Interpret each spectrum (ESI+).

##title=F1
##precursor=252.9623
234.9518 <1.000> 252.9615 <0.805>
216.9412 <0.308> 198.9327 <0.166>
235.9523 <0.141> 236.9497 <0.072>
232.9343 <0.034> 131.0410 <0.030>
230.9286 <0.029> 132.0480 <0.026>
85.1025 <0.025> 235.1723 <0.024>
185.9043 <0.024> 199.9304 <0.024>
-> Reads as inorganic or metal-containing ion. Estimated probability 0.80. It comes off at 2.7 min.

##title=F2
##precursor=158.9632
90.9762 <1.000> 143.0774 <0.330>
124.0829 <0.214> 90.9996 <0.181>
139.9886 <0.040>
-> Reads as salt cluster ion (C2H2O4Na3+). A better scan would help confirm this. Estimated probability 0.91. It comes off at 8.9 min.

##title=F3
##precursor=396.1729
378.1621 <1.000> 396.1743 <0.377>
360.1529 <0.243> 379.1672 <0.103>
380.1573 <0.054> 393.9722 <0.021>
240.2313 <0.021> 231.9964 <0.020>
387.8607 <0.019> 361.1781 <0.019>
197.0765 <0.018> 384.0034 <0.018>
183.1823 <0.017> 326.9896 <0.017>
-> Tentative composition C21H28ClFNO3+. Another ion of the same compound would help confirm this. Estimated probability 0.84. It comes off at 4.9 min.
Fragment ions: 360.1529 = C21H24ClFNO+; 378.1621 = C21H26ClFNO2+; 396.1743 = C21H28ClFNO3+ (precursor)

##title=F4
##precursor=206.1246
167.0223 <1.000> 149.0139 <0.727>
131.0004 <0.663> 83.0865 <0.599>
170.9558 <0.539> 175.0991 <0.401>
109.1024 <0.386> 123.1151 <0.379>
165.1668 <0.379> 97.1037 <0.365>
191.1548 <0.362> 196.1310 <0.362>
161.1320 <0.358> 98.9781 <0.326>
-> Not annotated. It comes off at 5.7 min.

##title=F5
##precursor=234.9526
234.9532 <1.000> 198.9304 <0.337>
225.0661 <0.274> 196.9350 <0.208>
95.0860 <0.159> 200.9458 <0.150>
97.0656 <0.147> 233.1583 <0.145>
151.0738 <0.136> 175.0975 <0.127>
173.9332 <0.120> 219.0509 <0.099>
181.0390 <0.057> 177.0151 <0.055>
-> Reads as inorganic or metal-containing ion. A better scan would help confirm this. Estimated probability 0.74. It comes off at 4.1 min.

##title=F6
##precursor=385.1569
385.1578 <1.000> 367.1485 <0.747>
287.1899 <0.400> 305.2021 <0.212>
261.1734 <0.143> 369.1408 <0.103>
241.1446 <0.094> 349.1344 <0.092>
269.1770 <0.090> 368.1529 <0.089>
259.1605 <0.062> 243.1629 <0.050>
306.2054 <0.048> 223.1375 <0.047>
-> Losses from the precursor: H2O to 367.1485, 2 H2O to 349.1344, SO3 to 305.2021. It comes off at 5.8 min.

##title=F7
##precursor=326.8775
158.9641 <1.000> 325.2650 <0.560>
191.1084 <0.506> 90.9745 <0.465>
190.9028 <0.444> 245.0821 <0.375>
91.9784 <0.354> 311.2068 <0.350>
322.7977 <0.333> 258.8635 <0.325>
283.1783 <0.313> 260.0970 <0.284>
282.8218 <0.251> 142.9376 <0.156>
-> Reads as salt cluster ion (C2H4O4Cl2F3Na3K+). A better scan would help confirm this. Estimated probability 0.93. It comes off at 9.0 min.

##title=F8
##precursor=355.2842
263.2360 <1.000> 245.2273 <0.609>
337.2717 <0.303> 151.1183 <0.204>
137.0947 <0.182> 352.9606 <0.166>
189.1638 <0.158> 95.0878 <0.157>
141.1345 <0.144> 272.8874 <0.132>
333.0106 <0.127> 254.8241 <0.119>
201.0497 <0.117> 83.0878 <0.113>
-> C21H39O4+; most likely C21H38O4 as [M+H]+. No structure assigned. Estimated probability 0.77. It comes off at 5.7 min.
Fragment ions: 137.0947 = C9H13O+; 189.1638 = C14H21+; 245.2273 = C18H29+; 263.2360 = C18H31O+; 337.2717 = C21H37O3+

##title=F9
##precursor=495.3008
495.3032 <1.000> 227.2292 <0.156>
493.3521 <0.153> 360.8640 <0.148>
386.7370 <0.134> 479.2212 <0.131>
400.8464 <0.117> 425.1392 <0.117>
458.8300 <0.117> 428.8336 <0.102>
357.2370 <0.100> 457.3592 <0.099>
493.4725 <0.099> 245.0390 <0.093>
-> Composition C29H45NaO3P+; not identified further. Another ion of the same compound would help confirm this. It comes off at 8.4 min.

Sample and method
Source: Homo sapiens
Instrument: maXis
Preparation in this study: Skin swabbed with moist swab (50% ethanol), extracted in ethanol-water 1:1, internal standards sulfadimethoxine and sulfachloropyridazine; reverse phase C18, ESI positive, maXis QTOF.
Material: facial skin swab
Clinical group: healthy
Method: C18 reverse phase, ESI positive, maXis
Extract: ethanol-water 1:1
Dataset: Shiseido skin samples
